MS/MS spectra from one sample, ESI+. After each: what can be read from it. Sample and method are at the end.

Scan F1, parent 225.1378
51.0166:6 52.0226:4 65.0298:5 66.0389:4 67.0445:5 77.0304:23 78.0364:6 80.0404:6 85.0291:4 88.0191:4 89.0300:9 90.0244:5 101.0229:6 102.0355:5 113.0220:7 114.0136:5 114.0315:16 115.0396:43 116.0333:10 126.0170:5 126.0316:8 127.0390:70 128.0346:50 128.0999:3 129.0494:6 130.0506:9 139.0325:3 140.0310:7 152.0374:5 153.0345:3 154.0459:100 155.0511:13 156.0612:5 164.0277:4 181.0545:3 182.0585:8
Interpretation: Composition C15H17N2+; not identified further. A better scan would help confirm this. Much of the strong signal is not assigned to this ion. RT = 1.5 min

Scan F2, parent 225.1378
51.0219:10[C4H3+] 65.0380:20[C5H5+] 67.0401:14 75.0208:5 77.0354:26 78.0403:15 85.0627:8 88.0332:5 89.0353:21 91.0538:4[C7H7+] 95.0622:4 101.0355:9 102.0465:16 103.0533:6[C8H7+] 106.0417:5 113.0356:4 114.0478:11 115.0527:48[C9H7+] 116.0619:14 117.0514:5 125.0357:12 127.0528:89[C10H7+] 128.0508:65 129.0426:10 129.0574:15 130.0655:6[C9H8N+] 131.0706:5 140.0465:11 153.0530:11 154.0633:100[C11H8N+] 155.0648:13 156.0556:7 165.0493:8 180.0713:4 181.0735:17 182.0733:8
Interpretation: Ion C15H17N2+, likely [M+H]+ of C15H16N2; structure open. Confidence 0.82. RT = 1.5 min.
Candidates for C15H16N2 [M+H]+, with the chance of each: 1-butyl-9H-pyrido[3,4-b]indole, CCCCc1nccc2c1[nH]c1ccccc12 0.23; 1-(2-methylpropyl)-9H-pyrido[3,4-b]indole, CC(C)Cc1nccc2c1[nH]c1ccccc12 0.17; none of these 0.60

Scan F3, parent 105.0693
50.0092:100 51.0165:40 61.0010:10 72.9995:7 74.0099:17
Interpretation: Composition C8H9+; not identified further. Much of the strong signal is not assigned to this ion. RT = 1.5 min

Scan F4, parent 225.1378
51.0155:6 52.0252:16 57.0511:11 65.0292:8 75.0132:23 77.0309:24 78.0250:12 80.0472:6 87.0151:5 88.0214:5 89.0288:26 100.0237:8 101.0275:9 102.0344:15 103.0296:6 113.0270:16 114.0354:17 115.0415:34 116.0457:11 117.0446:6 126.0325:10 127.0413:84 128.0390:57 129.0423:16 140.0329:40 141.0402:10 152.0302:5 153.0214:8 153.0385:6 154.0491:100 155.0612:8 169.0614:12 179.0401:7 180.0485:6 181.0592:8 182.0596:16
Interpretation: Composition C15H17N2+; not identified further. A better scan would help confirm this. Much of the strong signal is not assigned to this ion. RT = 1.5 min

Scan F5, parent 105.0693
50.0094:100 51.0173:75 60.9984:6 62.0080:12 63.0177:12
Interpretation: Composition C8H9+; not identified further. Much of the strong signal is not assigned to this ion. RT = 1.5 min

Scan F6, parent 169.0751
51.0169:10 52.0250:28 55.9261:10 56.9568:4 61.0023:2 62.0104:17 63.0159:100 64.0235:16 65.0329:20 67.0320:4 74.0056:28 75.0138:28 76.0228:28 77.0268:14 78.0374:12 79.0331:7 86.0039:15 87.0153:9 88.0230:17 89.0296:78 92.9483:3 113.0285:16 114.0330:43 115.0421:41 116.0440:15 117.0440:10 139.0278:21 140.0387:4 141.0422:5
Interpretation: Composition C11H9N2+; not identified further. A better scan would help confirm this. Much of the strong signal is not assigned to this ion. RT = 1.5 min

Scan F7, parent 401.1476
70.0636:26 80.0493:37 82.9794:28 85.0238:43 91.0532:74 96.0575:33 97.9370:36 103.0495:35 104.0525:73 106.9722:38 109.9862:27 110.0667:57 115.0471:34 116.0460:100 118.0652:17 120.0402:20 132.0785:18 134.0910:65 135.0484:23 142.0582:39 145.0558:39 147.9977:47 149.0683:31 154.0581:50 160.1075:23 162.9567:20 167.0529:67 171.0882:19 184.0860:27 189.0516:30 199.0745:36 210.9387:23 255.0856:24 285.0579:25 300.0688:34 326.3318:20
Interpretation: Fragments with one fitting formula: 118.0652 C8H8N+, 70.0636 C4H8N+. Possible markers: 70.0636 (proline immonium). RT = 1.5 min

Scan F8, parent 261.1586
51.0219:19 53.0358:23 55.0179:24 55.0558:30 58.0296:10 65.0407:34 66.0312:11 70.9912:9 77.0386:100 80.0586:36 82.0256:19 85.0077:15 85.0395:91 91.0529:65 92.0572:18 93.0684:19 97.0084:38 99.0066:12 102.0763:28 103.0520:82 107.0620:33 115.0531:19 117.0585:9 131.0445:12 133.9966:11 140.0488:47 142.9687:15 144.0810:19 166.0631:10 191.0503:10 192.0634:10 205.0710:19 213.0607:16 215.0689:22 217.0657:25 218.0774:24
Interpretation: Ion formula probably C15H21N2O2+. A better scan would help confirm this. Much of the strong signal is not assigned to this ion. RT = 1.6 min

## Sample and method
Source: Antarctic bacteria
Mass spectrometer: Agilent QTOF
Medium: M2
Treatment: lipopolysaccharide (LPS)
Data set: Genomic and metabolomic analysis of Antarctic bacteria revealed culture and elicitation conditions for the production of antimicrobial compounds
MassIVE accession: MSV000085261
